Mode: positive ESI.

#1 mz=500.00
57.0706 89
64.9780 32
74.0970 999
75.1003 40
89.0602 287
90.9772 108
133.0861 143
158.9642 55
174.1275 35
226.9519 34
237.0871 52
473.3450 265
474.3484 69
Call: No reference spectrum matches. Formula: undetermined. Fragments with one fitting formula: 133.0861 C6H13O3+, 89.0602 C4H9O2+, 74.0970 C4H12N+. It comes off at 626 s.

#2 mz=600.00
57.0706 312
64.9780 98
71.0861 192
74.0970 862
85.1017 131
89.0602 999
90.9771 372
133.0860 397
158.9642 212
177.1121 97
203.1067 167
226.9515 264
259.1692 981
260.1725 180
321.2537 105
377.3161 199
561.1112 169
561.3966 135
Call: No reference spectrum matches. Formula: undetermined. Fragments with one fitting formula: 133.0860 C6H13O3+, 89.0602 C4H9O2+, 85.1017 C6H13+, 74.0970 C4H12N+, 71.0861 C5H11+. It comes off at 626 s.

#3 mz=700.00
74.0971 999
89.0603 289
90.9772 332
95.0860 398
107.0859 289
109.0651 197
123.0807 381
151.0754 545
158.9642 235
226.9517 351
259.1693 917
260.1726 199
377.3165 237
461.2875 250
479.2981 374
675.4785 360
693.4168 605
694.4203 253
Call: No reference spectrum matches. Formula: undetermined. Fragments with one fitting formula: 123.0807 C8H11O+, 109.0651 C7H9O+, 107.0859 C8H11+, 95.0860 C7H11+, 89.0603 C4H9O2+, 74.0971 C4H12N+. It comes off at 626 s.

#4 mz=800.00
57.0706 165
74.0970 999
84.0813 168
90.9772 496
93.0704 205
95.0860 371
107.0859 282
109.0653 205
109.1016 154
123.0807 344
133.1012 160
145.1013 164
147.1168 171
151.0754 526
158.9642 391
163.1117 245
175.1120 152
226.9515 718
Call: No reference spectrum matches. Formula: undetermined. Fragments with one fitting formula: 163.1117 C11H15O+, 147.1168 C11H15+, 145.1013 C11H13+, 133.1012 C10H13+, 123.0807 C8H11O+, 109.1016 C8H13+, 109.0653 C7H9O+, 107.0859 C8H11+, 95.0860 C7H11+, 93.0704 C7H9+, 84.0813 C5H10N+, 74.0970 C4H12N+. It comes off at 626 s.

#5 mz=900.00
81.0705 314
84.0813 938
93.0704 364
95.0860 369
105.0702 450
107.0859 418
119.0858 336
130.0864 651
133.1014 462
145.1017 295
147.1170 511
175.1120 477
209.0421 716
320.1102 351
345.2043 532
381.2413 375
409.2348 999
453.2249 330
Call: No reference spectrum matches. Formula: undetermined. Fragments with one fitting formula: 147.1170 C11H15+, 145.1017 C11H13+, 133.1014 C10H13+, 130.0864 C6H12NO2+, 119.0858 C9H11+, 107.0859 C8H11+, 105.0702 C8H9+, 95.0860 C7H11+, 93.0704 C7H9+, 84.0813 C5H10N+, 81.0705 C6H9+. It comes off at 627 s.

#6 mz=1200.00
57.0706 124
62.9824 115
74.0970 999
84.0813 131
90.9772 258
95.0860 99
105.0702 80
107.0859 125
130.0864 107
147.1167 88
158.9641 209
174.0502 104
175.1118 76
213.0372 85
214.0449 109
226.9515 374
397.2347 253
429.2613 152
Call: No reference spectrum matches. Formula: undetermined. Fragments with one fitting formula: 147.1167 C11H15+, 130.0864 C6H12NO2+, 107.0859 C8H11+, 105.0702 C8H9+, 95.0860 C7H11+, 84.0813 C5H10N+, 74.0970 C4H12N+. It comes off at 627 s.

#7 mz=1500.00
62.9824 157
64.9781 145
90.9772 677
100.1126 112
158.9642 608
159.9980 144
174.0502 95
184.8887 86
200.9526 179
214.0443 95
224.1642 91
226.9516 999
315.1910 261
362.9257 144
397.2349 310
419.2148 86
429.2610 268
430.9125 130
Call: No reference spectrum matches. Formula: undetermined. Fragments with one fitting formula: 100.1126 C6H14N+. It comes off at 627 s.

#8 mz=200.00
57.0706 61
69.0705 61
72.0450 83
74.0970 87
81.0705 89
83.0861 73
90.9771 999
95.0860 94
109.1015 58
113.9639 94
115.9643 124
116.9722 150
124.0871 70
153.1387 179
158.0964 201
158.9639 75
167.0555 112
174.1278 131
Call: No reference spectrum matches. Formula: undetermined. It comes off at 627 s.

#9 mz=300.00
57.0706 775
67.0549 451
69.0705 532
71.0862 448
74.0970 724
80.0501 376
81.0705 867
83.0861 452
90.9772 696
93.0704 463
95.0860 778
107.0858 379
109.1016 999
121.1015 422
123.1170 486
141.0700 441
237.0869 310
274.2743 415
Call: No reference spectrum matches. Formula: undetermined. Fragments with one fitting formula: 95.0860 C7H11+, 93.0704 C7H9+, 83.0861 C6H11+, 81.0705 C6H9+, 80.0501 C5H6N+, 74.0970 C4H12N+, 71.0862 C5H11+, 69.0705 C5H9+, 67.0549 C5H7+. It comes off at 628 s.

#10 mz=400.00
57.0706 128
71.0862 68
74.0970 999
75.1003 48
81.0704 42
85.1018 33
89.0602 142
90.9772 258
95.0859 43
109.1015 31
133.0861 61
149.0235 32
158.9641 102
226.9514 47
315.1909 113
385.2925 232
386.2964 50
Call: Likely siloxane background ion. This scan alone may not settle the call. It comes off at 628 s.

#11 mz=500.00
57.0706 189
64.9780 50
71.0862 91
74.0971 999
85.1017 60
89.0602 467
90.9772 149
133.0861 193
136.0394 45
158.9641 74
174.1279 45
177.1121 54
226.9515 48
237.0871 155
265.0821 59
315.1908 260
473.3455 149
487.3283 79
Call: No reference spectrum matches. Formula: undetermined. Fragments with one fitting formula: 133.0861 C6H13O3+, 89.0602 C4H9O2+, 85.1017 C6H13+, 74.0971 C4H12N+, 71.0862 C5H11+. It comes off at 628 s.

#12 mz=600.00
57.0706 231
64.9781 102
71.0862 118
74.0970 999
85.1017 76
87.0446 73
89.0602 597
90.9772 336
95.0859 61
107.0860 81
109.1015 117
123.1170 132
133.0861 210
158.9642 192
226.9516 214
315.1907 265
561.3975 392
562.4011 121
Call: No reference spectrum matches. Formula: undetermined. Fragments with one fitting formula: 133.0861 C6H13O3+, 123.1170 C9H15+, 109.1015 C8H13+, 107.0860 C8H11+, 95.0859 C7H11+, 89.0602 C4H9O2+, 87.0446 C4H7O2+, 85.1017 C6H13+, 74.0970 C4H12N+, 71.0862 C5H11+. It comes off at 628 s.

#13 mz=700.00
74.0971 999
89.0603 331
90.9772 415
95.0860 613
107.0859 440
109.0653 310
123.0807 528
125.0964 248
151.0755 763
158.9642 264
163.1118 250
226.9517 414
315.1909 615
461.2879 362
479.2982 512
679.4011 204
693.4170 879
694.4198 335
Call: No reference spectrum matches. Formula: undetermined. Fragments with one fitting formula: 163.1118 C11H15O+, 125.0964 C8H13O+, 123.0807 C8H11O+, 109.0653 C7H9O+, 107.0859 C8H11+, 95.0860 C7H11+, 89.0603 C4H9O2+, 74.0971 C4H12N+. It comes off at 628 s.

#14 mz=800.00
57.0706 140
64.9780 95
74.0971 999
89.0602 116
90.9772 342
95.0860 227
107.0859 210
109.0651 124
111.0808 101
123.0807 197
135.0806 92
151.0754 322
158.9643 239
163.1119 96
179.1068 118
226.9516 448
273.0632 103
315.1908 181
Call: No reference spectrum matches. Formula: undetermined. Fragments with one fitting formula: 163.1119 C11H15O+, 135.0806 C9H11O+, 123.0807 C8H11O+, 111.0808 C7H11O+, 109.0651 C7H9O+, 107.0859 C8H11+, 95.0860 C7H11+, 89.0602 C4H9O2+, 74.0971 C4H12N+. It comes off at 629 s.

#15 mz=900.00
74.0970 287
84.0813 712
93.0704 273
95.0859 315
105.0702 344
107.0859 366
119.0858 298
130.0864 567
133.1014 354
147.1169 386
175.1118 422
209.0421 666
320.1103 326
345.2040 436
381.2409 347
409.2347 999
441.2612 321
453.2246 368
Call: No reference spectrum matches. Formula: undetermined. Fragments with one fitting formula: 147.1169 C11H15+, 133.1014 C10H13+, 130.0864 C6H12NO2+, 119.0858 C9H11+, 107.0859 C8H11+, 105.0702 C8H9+, 95.0859 C7H11+, 93.0704 C7H9+, 84.0813 C5H10N+, 74.0970 C4H12N+. It comes off at 629 s.

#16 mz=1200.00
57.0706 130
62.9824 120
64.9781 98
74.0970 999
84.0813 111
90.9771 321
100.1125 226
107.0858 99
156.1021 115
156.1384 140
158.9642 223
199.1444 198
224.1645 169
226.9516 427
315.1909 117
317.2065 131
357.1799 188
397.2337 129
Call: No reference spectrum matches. Formula: undetermined. Fragments with one fitting formula: 156.1384 C9H18NO+, 156.1021 C8H14NO2+, 107.0858 C8H11+, 100.1125 C6H14N+, 84.0813 C5H10N+, 74.0970 C4H12N+. It comes off at 629 s.

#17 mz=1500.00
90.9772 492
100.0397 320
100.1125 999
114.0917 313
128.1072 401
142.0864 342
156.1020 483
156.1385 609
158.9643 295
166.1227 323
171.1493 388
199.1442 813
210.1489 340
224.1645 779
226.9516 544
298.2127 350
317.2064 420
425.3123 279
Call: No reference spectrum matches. Formula: undetermined. Fragments with one fitting formula: 171.1493 C9H19N2O+, 166.1227 C10H16NO+, 156.1385 C9H18NO+, 156.1020 C8H14NO2+, 142.0864 C7H12NO2+, 128.1072 C7H14NO+, 114.0917 C6H12NO+, 100.1125 C6H14N+, 100.0397 C4H6NO2+. It comes off at 629 s.

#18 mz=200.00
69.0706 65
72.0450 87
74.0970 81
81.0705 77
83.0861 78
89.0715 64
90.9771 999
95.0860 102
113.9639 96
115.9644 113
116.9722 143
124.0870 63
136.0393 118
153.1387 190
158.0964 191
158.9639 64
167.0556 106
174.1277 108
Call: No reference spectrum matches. Formula: undetermined. It comes off at 630 s.

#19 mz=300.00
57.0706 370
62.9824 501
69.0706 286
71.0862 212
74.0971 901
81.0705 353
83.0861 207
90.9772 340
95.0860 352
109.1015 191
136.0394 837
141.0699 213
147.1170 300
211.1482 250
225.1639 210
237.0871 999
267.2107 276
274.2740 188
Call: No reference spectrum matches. Formula: undetermined. Fragments with one fitting formula: 95.0860 C7H11+, 83.0861 C6H11+, 81.0705 C6H9+, 74.0971 C4H12N+, 71.0862 C5H11+. It comes off at 630 s.

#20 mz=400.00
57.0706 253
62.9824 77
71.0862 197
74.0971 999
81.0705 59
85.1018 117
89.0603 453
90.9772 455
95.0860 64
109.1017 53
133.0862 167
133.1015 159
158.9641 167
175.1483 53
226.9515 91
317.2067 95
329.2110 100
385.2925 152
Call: Likely siloxane background ion. This scan alone may not settle the call. It comes off at 630 s.

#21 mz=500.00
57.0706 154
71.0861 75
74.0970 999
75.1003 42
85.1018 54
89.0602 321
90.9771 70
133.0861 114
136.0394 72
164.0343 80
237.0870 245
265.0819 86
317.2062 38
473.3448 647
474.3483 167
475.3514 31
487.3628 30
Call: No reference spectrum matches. Formula: undetermined. Fragments with one fitting formula: 133.0861 C6H13O3+, 89.0602 C4H9O2+, 85.1018 C6H13+, 74.0970 C4H12N+, 71.0861 C5H11+. It comes off at 630 s.

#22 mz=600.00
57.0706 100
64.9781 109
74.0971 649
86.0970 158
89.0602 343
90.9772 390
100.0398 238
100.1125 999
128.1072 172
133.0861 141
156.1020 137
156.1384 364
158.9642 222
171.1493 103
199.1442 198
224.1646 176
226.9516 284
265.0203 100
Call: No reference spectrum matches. Formula: undetermined. Fragments with one fitting formula: 171.1493 C9H19N2O+, 156.1384 C9H18NO+, 156.1020 C8H14NO2+, 133.0861 C6H13O3+, 128.1072 C7H14NO+, 100.1125 C6H14N+, 100.0398 C4H6NO2+, 89.0602 C4H9O2+, 86.0970 C5H12N+, 74.0971 C4H12N+. It comes off at 630 s.

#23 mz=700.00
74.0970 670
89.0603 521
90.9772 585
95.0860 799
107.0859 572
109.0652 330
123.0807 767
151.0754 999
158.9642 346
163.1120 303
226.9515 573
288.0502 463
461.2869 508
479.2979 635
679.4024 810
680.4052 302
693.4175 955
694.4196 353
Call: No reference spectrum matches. Formula: undetermined. Fragments with one fitting formula: 163.1120 C11H15O+, 123.0807 C8H11O+, 109.0652 C7H9O+, 107.0859 C8H11+, 95.0860 C7H11+, 89.0603 C4H9O2+, 74.0970 C4H12N+. It comes off at 631 s.

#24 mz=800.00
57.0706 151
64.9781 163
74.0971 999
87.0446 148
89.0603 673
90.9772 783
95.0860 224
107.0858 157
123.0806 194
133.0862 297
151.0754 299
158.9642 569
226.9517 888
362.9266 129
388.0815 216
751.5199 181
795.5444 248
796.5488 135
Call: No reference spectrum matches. Formula: undetermined. Fragments with one fitting formula: 133.0862 C6H13O3+, 123.0806 C8H11O+, 107.0858 C8H11+, 95.0860 C7H11+, 89.0603 C4H9O2+, 87.0446 C4H7O2+, 74.0971 C4H12N+. It comes off at 631 s.

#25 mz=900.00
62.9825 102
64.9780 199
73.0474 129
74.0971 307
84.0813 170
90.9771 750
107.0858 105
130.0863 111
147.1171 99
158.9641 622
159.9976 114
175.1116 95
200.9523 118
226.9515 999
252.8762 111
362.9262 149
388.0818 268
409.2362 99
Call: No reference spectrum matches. Formula: undetermined. Fragments with one fitting formula: 147.1171 C11H15+, 130.0863 C6H12NO2+, 107.0858 C8H11+, 84.0813 C5H10N+, 74.0971 C4H12N+. It comes off at 631 s.

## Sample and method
MS platform: Q Exactive HF
Preparation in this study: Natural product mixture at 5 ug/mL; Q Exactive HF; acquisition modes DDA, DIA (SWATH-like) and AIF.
Run type: standard
Material: mixture of natural product standards
Dose: 5 ug/mL
Method: data-independent acquisition (DIA/SWATH), Q Exactive HF
Title: DDA, DIA and AIF comparison of a mixture of Natural Products.
Tags: DDA MS/MS, DIA, AIF, Natural Products
Repository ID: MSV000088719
